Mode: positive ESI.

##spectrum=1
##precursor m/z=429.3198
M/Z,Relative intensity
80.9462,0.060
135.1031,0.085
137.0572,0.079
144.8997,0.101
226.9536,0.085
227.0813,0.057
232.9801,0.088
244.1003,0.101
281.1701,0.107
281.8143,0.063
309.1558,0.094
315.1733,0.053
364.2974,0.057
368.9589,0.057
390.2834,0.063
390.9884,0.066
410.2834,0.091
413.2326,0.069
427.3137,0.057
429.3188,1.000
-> Best ion formula, uncertain: C24H45O6+. A better scan would help confirm this. It comes off at 6.6 min.

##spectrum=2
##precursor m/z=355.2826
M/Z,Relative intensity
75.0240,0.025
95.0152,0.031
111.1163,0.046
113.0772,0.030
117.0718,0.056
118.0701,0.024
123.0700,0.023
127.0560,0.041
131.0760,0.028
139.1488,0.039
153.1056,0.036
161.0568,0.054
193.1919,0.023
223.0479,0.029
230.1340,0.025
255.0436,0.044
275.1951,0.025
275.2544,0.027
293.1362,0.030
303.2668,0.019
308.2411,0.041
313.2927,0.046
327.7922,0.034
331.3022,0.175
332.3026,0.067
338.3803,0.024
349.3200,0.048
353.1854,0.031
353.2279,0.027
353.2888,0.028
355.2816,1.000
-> Best ion formula, uncertain: C21H39O4+. A better scan would help confirm this. It comes off at 6.7 min.

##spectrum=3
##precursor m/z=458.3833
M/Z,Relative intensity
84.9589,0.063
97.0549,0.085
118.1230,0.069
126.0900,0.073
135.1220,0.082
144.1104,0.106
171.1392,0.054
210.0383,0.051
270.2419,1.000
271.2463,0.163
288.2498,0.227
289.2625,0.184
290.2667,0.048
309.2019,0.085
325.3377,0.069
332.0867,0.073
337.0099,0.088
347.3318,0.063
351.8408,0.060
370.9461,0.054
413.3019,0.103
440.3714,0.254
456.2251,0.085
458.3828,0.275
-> Tentatively the lipid Cer 26:1;O4 (C26H51NO5, [M+H]+). It comes off at 6.8 min.
Peaks:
- m/z 458.3828 precursor
- m/z 440.3714 C26H50NO4+ loss of H2O
- m/z 347.3318 C24H43O+
- m/z 270.2419 C16H32NO2+
- m/z 118.1230 C6H16NO+

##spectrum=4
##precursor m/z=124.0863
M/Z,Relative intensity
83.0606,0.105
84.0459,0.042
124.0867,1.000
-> The ion is C6H10N3+. Class: Diazines. A better scan would help confirm this. It comes off at 7.0 min.
Peaks:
- m/z 124.0867 precursor
- m/z 83.0606 C4H7N2+ loss of C2H3N

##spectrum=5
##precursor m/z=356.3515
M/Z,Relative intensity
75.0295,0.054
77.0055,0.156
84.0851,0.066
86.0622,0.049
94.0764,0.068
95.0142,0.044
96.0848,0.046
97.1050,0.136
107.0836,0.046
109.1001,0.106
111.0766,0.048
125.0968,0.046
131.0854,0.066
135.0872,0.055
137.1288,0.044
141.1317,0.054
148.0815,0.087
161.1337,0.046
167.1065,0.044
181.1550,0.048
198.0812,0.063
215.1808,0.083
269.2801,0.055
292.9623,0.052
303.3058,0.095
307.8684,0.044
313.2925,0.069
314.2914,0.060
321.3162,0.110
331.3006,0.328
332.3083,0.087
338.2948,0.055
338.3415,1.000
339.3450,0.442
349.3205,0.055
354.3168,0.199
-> Likely formula C22H45NO2 ([M+H]+, ion C22H46NO2+). Some main peaks are unassigned, so the spectrum may be mixed. It comes off at 7.1 min.

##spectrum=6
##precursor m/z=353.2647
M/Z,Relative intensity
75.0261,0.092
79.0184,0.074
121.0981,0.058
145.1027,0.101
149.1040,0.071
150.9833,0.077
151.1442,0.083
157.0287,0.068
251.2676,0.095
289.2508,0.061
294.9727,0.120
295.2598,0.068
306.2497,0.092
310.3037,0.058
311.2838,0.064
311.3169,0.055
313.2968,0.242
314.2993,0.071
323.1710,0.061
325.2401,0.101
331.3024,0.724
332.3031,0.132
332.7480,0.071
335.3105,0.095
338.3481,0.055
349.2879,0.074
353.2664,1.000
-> Best ion formula, uncertain: C19H38NaO4+. This ion alone may not settle the call. Some main peaks are unassigned, so the spectrum may be mixed. It comes off at 7.1 min.

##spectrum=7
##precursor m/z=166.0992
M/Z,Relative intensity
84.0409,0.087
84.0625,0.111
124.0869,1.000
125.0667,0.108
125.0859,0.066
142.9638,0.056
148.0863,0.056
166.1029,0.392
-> Likely formula C8H11N3O ([M+H]+, ion C8H12N3O+). It comes off at 7.5 min.
Possible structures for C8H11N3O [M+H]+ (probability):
- CC(=O)Nc1ccc(C)c(N)n1 (in silico) 5%
- CC(=O)Nc1nc(N)ccc1C (in silico) 5%
- not listed 90%
Peaks:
- m/z 148.0863 C8H10N3+ loss of H2O
- m/z 124.0869 C6H10N3+ loss of C2H2O

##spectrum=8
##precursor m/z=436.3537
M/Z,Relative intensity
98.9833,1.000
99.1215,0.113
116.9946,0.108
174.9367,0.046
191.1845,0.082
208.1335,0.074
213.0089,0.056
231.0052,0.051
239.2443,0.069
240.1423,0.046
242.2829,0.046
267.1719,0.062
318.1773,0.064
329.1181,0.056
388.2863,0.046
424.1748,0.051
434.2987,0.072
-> Best ion formula, uncertain: C23H51NO4P+. A better scan would help confirm this. It comes off at 7.5 min.
Peaks:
- m/z 267.1719 C12H28O4P+
- m/z 242.2829 C16H36N+
- m/z 98.9833 H4O4P+

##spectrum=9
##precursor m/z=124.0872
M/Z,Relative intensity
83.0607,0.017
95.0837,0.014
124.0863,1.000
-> The ion is C6H10N3+. A better scan would help confirm this. It comes off at 7.5 min.
Peaks:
- m/z 124.0863 precursor
- m/z 83.0607 C4H7N2+ loss of C2H3N

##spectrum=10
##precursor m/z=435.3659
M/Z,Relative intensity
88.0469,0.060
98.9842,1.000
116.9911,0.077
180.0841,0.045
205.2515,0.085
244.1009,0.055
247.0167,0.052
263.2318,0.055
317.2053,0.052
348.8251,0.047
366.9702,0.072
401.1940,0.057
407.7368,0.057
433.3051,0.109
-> Best ion formula, uncertain: C24H51O6+. A better scan would help confirm this. Some main peaks are unassigned, so the spectrum may be mixed. It comes off at 7.5 min.

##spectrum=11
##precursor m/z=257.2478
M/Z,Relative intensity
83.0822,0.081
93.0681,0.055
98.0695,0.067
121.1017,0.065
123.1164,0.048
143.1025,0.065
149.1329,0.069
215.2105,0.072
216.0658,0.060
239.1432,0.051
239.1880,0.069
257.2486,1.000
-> The ion is C16H33O2+. A better scan would help confirm this. It comes off at 7.6 min.

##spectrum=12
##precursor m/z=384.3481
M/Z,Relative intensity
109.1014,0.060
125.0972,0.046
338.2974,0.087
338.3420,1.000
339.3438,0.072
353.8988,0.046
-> Likely formula C23H45NO3 ([M+H]+, ion C23H46NO3+). It comes off at 7.7 min.
Possible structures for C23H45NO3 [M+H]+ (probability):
- 5-(octadecylamino)-5-oxopentanoic acid, CCCCCCCCCCCCCCCCCCNC(=O)CCCC(=O)O 10%
- not listed 90%
Peaks:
- m/z 338.3420 C22H44NO+ loss of CH2O2
- m/z 109.1014 C8H13+

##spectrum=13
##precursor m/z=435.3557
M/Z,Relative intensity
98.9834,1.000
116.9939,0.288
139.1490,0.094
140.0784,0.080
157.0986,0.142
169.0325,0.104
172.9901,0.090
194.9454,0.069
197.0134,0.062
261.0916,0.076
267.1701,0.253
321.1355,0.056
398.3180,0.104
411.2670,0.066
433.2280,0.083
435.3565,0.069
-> Best ion formula, uncertain: C24H48N2NaO3+. A better scan would help confirm this. It comes off at 7.7 min.
Possible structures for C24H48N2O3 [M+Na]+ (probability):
- 2-amino-6-(octadecanoylamino)hexanoic acid, CCCCCCCCCCCCCCCCCC(=O)NCCCCC(N)C(=O)O 33%
- not listed 67%

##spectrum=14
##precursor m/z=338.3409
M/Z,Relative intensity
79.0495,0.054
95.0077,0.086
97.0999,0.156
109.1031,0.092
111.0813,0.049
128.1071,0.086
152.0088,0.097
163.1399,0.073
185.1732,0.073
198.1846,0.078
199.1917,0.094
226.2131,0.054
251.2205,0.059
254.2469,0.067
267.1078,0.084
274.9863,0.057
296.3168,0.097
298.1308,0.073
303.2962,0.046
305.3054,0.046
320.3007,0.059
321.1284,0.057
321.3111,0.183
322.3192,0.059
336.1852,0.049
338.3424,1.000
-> Likely formula C22H43NO ([M+H]+, ion C22H44NO+). It comes off at 7.7 min.

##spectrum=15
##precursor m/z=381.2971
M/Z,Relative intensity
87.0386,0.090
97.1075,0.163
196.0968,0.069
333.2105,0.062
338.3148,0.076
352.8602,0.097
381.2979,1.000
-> Best ion formula, uncertain: C23H41O4+. A better scan would help confirm this. It comes off at 7.8 min.

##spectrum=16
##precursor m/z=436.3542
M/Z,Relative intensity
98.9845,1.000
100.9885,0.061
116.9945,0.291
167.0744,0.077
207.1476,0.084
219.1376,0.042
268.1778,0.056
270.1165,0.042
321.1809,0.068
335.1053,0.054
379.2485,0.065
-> Best ion formula, uncertain: C23H51NO4P+. A better scan would help confirm this. It comes off at 7.9 min.
Peaks:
- m/z 98.9845 H4O4P+

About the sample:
Acquired on: maXis
Study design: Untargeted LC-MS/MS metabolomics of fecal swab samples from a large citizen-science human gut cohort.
Sample metadata: run type: blank
Data set: AmericanGut3K dataset
